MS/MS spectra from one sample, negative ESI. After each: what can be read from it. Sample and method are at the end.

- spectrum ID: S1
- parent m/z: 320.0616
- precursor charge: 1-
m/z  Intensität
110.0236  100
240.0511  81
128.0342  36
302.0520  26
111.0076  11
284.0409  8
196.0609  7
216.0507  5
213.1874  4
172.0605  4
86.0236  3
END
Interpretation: Ion formula probably C11H14NO10-. Another ion of the same compound would help confirm this. Retention 1014 s.

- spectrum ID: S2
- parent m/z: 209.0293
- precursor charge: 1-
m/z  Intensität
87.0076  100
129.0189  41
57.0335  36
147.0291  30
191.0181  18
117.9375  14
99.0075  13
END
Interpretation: C6H9O8-; most likely C6H10O8 as [M-H]-. No structure assigned. Retention 748 s.

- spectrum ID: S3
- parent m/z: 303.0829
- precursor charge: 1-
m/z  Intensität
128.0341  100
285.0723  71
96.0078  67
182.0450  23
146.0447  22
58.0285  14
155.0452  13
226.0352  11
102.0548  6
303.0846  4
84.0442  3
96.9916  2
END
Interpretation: [M-H]- of C11H16N2O8; probably spaglumic acid, CC(=O)NC(CC(=O)O)C(=O)NC(CCC(=O)O)C(=O)O or a near isomer. Retention 829 s.

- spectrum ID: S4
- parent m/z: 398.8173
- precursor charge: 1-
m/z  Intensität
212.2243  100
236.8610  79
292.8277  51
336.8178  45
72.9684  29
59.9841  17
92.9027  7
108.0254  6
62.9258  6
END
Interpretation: Reads as inorganic or metal-containing ion. Retention 1525 s.

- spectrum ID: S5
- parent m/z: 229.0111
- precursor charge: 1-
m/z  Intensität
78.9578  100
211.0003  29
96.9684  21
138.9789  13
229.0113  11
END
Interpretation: Ion formula C5H10O8P-; adduct and structure open. This scan alone may not settle the call. Retention 719 s.

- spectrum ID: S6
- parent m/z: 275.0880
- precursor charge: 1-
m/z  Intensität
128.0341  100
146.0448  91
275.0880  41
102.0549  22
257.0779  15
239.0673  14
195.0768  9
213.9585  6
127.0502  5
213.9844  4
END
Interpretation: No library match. No formula scored well. Losses from the precursor: H2O to 257.0779, 2 H2O to 239.0673. Retention 829 s.

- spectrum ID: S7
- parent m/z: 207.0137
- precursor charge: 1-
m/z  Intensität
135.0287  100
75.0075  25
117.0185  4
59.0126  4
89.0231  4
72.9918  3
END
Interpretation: Ion formula C6H7O8-; adduct and structure open. This scan alone may not settle the call. Retention 799 s.

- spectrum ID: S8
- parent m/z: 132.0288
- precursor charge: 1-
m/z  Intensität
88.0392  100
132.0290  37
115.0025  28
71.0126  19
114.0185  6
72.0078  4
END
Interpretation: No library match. No formula scored well. Losses from the precursor: NH3 to 115.0025, CO2 to 88.0392. Retention 713 s.

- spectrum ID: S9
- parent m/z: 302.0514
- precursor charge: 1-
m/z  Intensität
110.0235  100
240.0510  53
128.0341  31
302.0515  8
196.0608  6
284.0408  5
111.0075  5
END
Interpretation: Ion formula C11H12NO9-; adduct and structure open. Another ion of the same compound would help confirm this. Retention 1017 s.

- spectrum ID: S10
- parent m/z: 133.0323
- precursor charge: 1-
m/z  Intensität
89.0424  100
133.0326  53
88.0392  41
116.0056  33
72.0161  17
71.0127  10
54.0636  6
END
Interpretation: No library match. No formula scored well. Losses from the precursor: NH3 to 116.0056, CO2 to 89.0424. Retention 714 s.

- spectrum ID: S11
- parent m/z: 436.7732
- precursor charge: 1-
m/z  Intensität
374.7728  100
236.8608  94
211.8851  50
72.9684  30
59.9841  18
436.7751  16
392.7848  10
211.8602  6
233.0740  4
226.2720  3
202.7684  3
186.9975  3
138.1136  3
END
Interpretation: Reads as inorganic or metal-containing ion. Retention 1522 s.

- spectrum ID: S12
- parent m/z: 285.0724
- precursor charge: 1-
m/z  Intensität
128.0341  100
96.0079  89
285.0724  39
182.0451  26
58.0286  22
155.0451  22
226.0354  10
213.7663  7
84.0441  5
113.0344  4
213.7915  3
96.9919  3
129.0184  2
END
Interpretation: Ion formula C11H13N2O7-; adduct and structure open. Retention 832 s.

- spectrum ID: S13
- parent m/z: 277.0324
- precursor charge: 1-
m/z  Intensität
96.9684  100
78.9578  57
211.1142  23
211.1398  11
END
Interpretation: Ion formula probably C6H14O10P-. Retention 806 s.

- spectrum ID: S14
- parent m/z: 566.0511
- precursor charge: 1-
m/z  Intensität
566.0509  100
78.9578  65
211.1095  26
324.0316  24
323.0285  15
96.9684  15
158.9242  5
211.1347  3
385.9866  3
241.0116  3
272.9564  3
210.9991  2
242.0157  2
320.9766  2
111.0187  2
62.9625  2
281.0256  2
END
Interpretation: Ion formula C15H23N2O17P2-; adduct and structure open. The selected precursor is its M+1 isotope peak. Retention 806 s.

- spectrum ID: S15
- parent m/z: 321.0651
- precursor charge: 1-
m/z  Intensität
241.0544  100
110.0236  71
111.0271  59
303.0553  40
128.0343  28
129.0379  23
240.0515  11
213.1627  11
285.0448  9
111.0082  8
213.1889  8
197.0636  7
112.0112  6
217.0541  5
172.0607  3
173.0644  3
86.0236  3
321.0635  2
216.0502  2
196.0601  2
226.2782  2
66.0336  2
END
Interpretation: Ion formula C11H14NO10-; adduct and structure open. The selected precursor is its M+1 isotope peak. Retention 1017 s.

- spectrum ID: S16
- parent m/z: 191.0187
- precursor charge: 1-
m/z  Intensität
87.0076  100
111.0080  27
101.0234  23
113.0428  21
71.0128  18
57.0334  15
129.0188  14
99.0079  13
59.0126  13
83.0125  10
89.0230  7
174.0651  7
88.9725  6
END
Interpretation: C6H7O7-; most likely C6H8O7 as [M-H]-. No structure assigned. Retention 722 s.

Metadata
Organism or sample type: Mus musculus
MS platform: Thermo Q Exactive HF hybrid Orbitrap
Study design: Neonatal mice were made hyperglycemic with streptozotocin to model phase I retinopathy of prematurity, and retinas at postnatal day 10 were compared with vehicle-injected controls. The study asks how hyperglycemia changes retinal amino acid and metabolite profiles.
Run details: time: postnatal day 10; material: Retina; treatment: vehicle (PBS); extract: 80% methanol; strain: C57BL/6J; method: HILIC; SeQuant ZIC-pHILIC (150 x 2.1mm, 5um); health: normal control
Dataset: Postnatal hyperglycemia alters amino acid profile in retinas
Repository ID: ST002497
